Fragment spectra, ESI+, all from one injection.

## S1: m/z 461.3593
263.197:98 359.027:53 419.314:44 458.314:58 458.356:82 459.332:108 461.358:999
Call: Tentative composition C27H50NaO4+. This scan alone may not settle the call. Elutes at 6.6 min.

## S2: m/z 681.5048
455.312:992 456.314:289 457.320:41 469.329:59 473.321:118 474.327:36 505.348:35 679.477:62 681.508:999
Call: C41H70NaO6+; most likely C41H70O6 as [M+Na]+. No structure assigned. Class: Steroids and steroid derivatives. Another ion of the same compound would help confirm this. Estimated probability 0.82. Elutes at 6.6 min.
Assigned peaks: 455.312 C27H44NaO4+; 473.321 C27H46NaO5+; 681.508 precursor

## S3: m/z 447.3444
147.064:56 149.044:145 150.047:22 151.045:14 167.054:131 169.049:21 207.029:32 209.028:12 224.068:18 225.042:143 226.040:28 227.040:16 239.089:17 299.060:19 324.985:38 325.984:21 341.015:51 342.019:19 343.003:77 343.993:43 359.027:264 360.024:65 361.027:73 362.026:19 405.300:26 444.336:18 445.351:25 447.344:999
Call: Reads as siloxane background ion. Estimated probability 0.95. Elutes at 6.6 min.

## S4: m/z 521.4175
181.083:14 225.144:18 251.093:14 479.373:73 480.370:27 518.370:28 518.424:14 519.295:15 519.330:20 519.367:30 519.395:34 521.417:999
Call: Tentative composition C30H58NaO5+. Another ion of the same compound would help confirm this. Elutes at 6.6 min.

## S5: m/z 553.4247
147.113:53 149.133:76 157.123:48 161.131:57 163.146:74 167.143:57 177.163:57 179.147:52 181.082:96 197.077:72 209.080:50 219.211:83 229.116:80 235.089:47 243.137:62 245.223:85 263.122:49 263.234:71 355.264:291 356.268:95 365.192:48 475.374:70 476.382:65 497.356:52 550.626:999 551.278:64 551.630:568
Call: Tentative composition C36H57O4+. This scan alone may not settle the call. Much of the strong signal is not assigned to this ion. Elutes at 6.7 min.

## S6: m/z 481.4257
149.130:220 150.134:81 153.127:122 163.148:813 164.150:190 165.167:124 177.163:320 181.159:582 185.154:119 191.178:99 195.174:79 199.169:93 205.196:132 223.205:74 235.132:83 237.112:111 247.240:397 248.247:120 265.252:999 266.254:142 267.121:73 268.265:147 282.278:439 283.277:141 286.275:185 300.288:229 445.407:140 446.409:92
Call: Tentatively C=CCCCCCCCCCC(=O)OC(CCCCCC)CCCCCCCCCCC(=O)O or a related isomer (C30H56O4, [M+H]+). Class: Fatty Acyls. Estimated probability 0.52. Elutes at 6.7 min.
Assigned peaks: 153.127 C10H17O+; 163.148 C12H19+; 177.163 C13H21+; 181.159 C12H21O+; 185.154 C11H21O2+; 191.178 C14H23+; 195.174 C13H23O+; 199.169 C12H23O2+; 223.205 C15H27O+; 265.252 C18H33O+
Possible structures for C30H56O4 [M+H]+ (probability): C=CCCCCCCCCCC(=O)OC(CCCCCC)CCCCCCCCCCC(=O)O, p=7%; 7-[(Z)-octadec-9-enoyl]oxydodecanoic acid, CCCCCCCCC=CCCCCCCCC(=O)OC(CCCCC)CCCCCC(=O)O, p=4%; something else, p=89%

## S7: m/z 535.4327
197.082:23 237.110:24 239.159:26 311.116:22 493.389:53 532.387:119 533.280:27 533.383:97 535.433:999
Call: Tentative composition C31H60NaO5+. Another ion of the same compound would help confirm this. Elutes at 6.8 min.

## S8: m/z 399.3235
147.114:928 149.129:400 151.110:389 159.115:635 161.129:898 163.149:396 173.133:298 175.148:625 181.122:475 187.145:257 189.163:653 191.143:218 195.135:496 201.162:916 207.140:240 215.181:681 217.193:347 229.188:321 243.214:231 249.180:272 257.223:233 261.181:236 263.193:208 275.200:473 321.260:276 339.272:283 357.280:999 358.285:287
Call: Low-mass fragments fit 173.133 C13H17+. Elutes at 6.9 min.

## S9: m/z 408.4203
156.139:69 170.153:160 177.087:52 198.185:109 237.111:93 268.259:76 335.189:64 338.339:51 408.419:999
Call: Tentatively N-pentyldocos-11-enamide, CCCCCCCCCCC=CCCCCCCCCCC(=O)NCCCCC or a related isomer (C27H53NO, [M+H]+). Elutes at 6.9 min.

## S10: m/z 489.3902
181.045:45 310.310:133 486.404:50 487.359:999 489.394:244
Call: Tentative composition C29H54NaO4+. Another ion of the same compound would help confirm this. Elutes at 6.9 min.

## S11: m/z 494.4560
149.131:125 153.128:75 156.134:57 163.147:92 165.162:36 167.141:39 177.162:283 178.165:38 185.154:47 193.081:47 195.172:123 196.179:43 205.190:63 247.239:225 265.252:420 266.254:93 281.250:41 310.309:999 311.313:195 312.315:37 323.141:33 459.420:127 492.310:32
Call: Tentative composition C31H60NO3+. Estimated probability 0.73. Elutes at 7.0 min.
Assigned peaks: 153.128 C10H17O+; 163.147 C12H19+; 185.154 C11H21O2+; 265.252 C18H33O+; 310.309 C20H40NO+; 459.420 C31H55O2+

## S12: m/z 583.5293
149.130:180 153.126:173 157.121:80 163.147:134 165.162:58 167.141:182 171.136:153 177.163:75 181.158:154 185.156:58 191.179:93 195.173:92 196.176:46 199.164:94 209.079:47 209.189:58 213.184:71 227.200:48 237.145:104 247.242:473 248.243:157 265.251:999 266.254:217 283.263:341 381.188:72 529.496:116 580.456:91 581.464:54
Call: Tentatively 12-(12-hydroxyoctadecanoyloxy)octadecanoic acid, CCCCCCC(O)CCCCCCCCCCC(=O)OC(CCCCCC)CCCCCCCCCCC(=O)O or a related isomer (C36H70O5, [M+H]+). Class: Fatty Acyls. Estimated probability 0.52. Elutes at 7.0 min.
Assigned peaks: 153.126 C10H17O+; 163.147 C12H19+; 177.163 C13H21+; 181.158 C12H21O+; 191.179 C14H23+; 195.173 C13H23O+; 209.189 C14H25O+; 213.184 C13H25O2+; 227.200 C14H27O2+; 247.242 C18H31+; 265.251 C18H33O+; 283.263 C18H35O2+; 529.496 C36H65O2+
Possible structures for C36H70O5 [M+H]+ (probability): 12-(12-hydroxyoctadecanoyloxy)octadecanoic acid, CCCCCCC(O)CCCCCCCCCCC(=O)OC(CCCCCC)CCCCCCCCCCC(=O)O, p=23%; 12-(7-hydroxyoctadecanoyloxy)octadecanoic acid, CCCCCCCCCCCC(O)CCCCCC(=O)OC(CCCCCC)CCCCCCCCCCC(=O)O, p=8%; 2-(12-hydroxyoctadecanoyloxy)octadecanoic acid, CCCCCCCCCCCCCCCCC(OC(=O)CCCCCCCCCCC(O)CCCCCC)C(=O)O, p=8%; 2-(18-hydroxyoctadecanoyloxy)octadecanoic acid, CCCCCCCCCCCCCCCCC(OC(=O)CCCCCCCCCCCCCCCCCO)C(=O)O, p=4%; something else, p=57%

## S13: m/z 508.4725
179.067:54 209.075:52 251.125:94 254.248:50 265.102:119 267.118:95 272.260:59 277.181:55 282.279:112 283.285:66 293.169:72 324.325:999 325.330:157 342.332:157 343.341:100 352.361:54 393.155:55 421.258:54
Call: C32H62NO3+; most likely C32H61NO3 as [M+H]+. No structure assigned. This scan alone may not settle the call. Estimated probability 0.72. Elutes at 7.0 min.
Assigned peaks: 254.248 C16H32NO+; 282.279 C18H36NO+; 324.325 C21H42NO+

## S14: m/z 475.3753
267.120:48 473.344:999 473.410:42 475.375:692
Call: The ion is C28H52NaO4+. Another ion of the same compound would help confirm this. Elutes at 7.1 min.

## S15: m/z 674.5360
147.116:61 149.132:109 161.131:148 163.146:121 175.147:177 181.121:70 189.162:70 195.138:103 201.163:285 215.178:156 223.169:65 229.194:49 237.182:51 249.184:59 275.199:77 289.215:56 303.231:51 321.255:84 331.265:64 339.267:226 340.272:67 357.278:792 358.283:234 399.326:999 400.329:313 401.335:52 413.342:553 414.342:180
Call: Low-mass fragments fit 149.132 C11H17+, 147.116 C11H15+. Elutes at 7.2 min.

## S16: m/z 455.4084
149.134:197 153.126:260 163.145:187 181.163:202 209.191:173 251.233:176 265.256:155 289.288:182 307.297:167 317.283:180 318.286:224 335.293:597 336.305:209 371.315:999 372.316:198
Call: Tentative composition C28H55O4+. This scan alone may not settle the call. Much of the strong signal is not assigned to this ion. Elutes at 7.3 min.

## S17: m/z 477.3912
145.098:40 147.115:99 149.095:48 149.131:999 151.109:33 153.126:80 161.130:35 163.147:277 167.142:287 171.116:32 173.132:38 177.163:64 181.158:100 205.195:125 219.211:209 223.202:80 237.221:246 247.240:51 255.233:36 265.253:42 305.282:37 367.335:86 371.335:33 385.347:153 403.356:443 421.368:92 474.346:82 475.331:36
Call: Tentative composition C28H54NaO4+. Another ion of the same compound would help confirm this. Estimated probability 0.57. Elutes at 7.3 min.
Assigned peaks: 149.095 C10H13O+; 163.147 C12H19+; 177.163 C13H21+; 181.158 C12H21O+; 205.195 C15H25+; 219.211 C16H27+; 237.221 C16H29O+; 265.253 C18H33O+; 367.335 C27H43+; 385.347 C27H45O+; 421.368 C27H49O3+

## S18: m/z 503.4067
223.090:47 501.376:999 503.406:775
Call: Tentative composition C30H56NaO4+. This scan alone may not settle the call. Elutes at 7.3 min.

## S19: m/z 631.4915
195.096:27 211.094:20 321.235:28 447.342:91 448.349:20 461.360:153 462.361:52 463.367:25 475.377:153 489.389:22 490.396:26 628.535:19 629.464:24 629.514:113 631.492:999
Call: Tentative composition C37H68NaO6+. Another ion of the same compound would help confirm this. Estimated probability 0.76. Elutes at 7.3 min.
Assigned peaks: 211.094 C9H16NaO4+; 447.342 C26H48NaO4+; 489.389 C29H54NaO4+; 631.492 precursor

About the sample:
Acquired on: maXis
Run details: method: LC-MS/MS, maXis Q-ToF, positive mode; material: synthetic acyl ester mixture with fatty acid C24:0; run type: standard
Project: Synthetic mixtures of acyl esters
Tags: acyl esters, lipid
